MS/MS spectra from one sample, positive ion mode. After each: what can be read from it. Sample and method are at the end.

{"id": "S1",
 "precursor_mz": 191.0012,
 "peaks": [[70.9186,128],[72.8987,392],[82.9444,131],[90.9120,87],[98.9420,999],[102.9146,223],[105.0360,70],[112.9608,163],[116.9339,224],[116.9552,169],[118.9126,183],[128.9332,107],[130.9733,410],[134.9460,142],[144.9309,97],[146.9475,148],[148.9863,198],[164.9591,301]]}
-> Reads as inorganic or metal-containing ion. tR 9.6 min.

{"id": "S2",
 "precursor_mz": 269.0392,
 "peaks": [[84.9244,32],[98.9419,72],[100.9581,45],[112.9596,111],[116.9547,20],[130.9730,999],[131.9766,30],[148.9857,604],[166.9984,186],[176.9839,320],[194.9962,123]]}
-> Reads as inorganic or metal-containing ion. tR 9.6 min.

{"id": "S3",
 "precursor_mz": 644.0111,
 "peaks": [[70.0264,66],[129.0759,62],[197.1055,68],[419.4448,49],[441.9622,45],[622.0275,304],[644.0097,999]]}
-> Reads as inorganic or metal-containing ion. This scan alone may not settle the call. tR 9.6 min.

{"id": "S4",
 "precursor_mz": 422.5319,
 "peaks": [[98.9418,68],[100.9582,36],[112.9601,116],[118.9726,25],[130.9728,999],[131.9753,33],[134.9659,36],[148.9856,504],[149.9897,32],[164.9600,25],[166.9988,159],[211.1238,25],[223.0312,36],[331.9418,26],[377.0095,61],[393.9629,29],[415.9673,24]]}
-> Reads as inorganic or metal-containing ion. tR 9.7 min.

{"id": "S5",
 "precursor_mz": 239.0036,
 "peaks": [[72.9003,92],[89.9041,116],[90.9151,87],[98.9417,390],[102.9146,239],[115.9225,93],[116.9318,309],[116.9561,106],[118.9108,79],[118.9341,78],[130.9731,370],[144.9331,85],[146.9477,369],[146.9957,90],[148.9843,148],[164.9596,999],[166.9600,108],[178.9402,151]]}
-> Reads as inorganic or metal-containing ion. tR 9.8 min.

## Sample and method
Organism or sample type: Staphylococcus sp.
MS platform: impact HD
Sample: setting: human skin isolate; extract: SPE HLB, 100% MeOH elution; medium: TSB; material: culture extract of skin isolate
Title: Human Skin Microbiome Isolates
